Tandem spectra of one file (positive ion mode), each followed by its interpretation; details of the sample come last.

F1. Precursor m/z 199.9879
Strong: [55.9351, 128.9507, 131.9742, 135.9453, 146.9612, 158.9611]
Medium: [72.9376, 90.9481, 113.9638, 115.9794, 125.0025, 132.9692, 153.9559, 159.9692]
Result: Likely inorganic or metal-containing ion. Estimated probability 0.80. Retention 48 s.

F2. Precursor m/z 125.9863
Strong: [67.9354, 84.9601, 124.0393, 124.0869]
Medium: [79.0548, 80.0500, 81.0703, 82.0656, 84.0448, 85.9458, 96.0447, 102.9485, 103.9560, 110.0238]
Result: Formula: undetermined. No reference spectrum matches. Retention 49 s.

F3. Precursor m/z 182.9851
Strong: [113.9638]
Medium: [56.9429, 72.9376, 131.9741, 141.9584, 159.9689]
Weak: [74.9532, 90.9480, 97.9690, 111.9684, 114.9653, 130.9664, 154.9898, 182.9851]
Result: Likely inorganic or metal-containing ion. Estimated probability 0.80. Retention 47 s.

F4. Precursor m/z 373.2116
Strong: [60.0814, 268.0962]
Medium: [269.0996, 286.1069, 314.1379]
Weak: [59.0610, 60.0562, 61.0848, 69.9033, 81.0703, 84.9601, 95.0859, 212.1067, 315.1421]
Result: Losses from the precursor: C3H9N to 314.1379. Low-mass fragments fit 60.0814 C3H10N+, 59.0610 C2H7N2+. Tentative formulas, best first: C21H29N2O4+ (60% of fragment height). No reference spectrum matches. Retention 57 s.

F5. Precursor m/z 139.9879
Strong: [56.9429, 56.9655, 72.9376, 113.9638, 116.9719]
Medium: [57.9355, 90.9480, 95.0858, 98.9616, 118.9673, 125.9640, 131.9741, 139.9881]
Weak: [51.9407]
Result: Likely inorganic or metal-containing ion. Estimated probability 0.80. Retention 51 s.

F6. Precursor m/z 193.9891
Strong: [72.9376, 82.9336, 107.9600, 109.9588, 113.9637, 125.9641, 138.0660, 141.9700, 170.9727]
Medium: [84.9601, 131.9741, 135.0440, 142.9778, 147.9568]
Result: Likely inorganic or metal-containing ion. Estimated probability 0.80. Retention 54 s.

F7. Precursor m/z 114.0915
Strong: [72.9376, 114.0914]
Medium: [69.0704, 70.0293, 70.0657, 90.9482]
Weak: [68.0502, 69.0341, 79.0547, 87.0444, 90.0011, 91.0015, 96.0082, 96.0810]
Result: Ion C6H12NO+, likely [M+H]+ of C6H11NO; structure open. Retention 42 s.

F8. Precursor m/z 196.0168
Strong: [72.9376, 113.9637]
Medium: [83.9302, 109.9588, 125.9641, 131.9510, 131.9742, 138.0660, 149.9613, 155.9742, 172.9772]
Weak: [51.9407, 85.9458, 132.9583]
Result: Likely inorganic or metal-containing ion. Estimated probability 0.80. Retention 38 s.

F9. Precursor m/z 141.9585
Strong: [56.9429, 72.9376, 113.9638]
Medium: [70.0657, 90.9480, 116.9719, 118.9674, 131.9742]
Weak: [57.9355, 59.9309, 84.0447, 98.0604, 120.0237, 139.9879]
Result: Likely inorganic or metal-containing ion. Estimated probability 0.80. Retention 46 s.

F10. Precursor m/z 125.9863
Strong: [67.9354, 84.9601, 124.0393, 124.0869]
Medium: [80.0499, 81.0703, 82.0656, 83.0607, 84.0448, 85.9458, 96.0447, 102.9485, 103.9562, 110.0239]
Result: Formula: undetermined. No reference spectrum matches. Retention 38 s.

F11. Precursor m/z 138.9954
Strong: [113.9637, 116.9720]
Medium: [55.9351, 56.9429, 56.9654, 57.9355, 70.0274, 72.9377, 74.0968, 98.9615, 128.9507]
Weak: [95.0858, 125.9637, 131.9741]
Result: Likely inorganic or metal-containing ion. Estimated probability 0.80. Retention 43 s.

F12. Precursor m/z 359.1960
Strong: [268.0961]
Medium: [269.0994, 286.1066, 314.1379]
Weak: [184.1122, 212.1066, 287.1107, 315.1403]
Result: The ion is C20H27N2O4+. Some main peaks are unassigned, so the spectrum may be mixed. Retention 44 s.

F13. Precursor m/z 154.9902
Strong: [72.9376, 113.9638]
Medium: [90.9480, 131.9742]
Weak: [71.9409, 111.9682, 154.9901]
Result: Likely inorganic or metal-containing ion. Estimated probability 0.80. Retention 48 s.

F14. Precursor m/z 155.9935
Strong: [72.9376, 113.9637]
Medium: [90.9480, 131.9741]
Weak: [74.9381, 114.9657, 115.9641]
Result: Likely inorganic or metal-containing ion. Estimated probability 0.80. Retention 52 s.

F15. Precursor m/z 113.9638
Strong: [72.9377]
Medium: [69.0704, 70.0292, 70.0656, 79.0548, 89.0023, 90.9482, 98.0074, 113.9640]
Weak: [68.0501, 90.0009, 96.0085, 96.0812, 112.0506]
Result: Formula: undetermined. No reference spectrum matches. Retention 41 s.

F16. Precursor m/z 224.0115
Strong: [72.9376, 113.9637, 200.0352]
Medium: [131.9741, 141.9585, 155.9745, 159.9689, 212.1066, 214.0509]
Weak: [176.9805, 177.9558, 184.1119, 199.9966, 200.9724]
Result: Likely inorganic or metal-containing ion. Estimated probability 0.65. Retention 53 s.

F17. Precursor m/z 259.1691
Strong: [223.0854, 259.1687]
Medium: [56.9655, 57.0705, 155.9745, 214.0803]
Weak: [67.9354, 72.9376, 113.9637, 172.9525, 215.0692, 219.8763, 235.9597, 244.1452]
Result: Ion formula probably C17H23O2+. Retention 44 s.

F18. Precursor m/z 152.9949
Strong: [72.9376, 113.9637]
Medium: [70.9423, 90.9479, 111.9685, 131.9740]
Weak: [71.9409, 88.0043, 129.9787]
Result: Likely inorganic or metal-containing ion. Estimated probability 0.80. Retention 53 s.

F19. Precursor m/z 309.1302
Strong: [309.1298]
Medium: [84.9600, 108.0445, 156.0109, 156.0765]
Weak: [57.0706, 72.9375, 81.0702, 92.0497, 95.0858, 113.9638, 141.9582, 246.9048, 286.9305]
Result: Ion formula probably C11H21N2O8+. The call may need more than this one scan. Retention 54 s.

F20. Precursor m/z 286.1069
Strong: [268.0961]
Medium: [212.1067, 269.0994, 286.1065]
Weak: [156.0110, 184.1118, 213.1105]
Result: [M+H]+ of C16H15NO4; a weak lead is Coumarin 343, O=C(O)c1cc2cc3c4c(c2oc1=O)CCCN4CCC3 or something close to it. Class: Coumarins and derivatives. Estimated probability 0.53. Retention 46 s.
Candidates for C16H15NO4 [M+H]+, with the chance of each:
  Coumarin 343, O=C(O)c1cc2cc3c4c(c2oc1=O)CCCN4CCC3 50%
  other 50%
Fragment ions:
  184.1118 C13H14N+
  212.1067 C14H14NO+
  268.0961 C16H14NO3+
  286.1065 precursor

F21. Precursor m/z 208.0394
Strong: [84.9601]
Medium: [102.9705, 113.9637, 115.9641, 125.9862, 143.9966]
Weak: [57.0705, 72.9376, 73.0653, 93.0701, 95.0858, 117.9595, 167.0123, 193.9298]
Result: Likely inorganic or metal-containing ion. Estimated probability 0.80. Retention 39 s.

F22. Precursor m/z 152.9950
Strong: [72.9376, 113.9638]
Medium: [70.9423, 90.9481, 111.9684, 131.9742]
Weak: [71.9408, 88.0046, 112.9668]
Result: Likely inorganic or metal-containing ion. Estimated probability 0.80. Retention 42 s.

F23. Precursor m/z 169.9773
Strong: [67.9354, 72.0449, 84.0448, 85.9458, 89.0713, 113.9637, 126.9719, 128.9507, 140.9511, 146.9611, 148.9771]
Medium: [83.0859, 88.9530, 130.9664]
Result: Likely inorganic or metal-containing ion. Estimated probability 0.80. Retention 43 s.

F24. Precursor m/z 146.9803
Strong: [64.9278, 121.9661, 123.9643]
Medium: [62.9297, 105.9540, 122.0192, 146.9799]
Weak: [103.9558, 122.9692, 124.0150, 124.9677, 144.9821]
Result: Likely inorganic or metal-containing ion. Estimated probability 0.80. Retention 51 s.

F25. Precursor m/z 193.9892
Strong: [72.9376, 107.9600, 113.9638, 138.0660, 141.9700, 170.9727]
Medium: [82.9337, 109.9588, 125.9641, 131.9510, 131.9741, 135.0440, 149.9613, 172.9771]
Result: Likely inorganic or metal-containing ion. Estimated probability 0.80. Retention 40 s.

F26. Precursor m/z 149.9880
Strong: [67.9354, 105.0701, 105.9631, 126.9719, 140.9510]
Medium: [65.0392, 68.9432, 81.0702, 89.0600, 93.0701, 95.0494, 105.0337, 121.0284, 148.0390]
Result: Formula: undetermined. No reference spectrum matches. Retention 39 s.

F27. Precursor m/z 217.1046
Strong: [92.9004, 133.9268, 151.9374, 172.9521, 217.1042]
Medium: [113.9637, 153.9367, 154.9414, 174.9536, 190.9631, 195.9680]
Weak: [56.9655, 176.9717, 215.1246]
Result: Likely inorganic or metal-containing ion. A better scan would help confirm this. Estimated probability 0.78. Retention 43 s.

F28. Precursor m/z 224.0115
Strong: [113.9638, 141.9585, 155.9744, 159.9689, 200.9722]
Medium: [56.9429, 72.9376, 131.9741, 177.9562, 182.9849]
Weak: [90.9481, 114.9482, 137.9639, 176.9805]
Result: Likely inorganic or metal-containing ion. Estimated probability 0.80. Retention 39 s.

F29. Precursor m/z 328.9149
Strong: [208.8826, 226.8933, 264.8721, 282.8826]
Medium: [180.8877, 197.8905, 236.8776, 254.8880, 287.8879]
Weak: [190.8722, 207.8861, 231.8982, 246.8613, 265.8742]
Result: Likely inorganic or metal-containing ion. Estimated probability 0.80. Retention 41 s.

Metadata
MS platform: Q Exactive Plus
Run type: pooled QC
Method: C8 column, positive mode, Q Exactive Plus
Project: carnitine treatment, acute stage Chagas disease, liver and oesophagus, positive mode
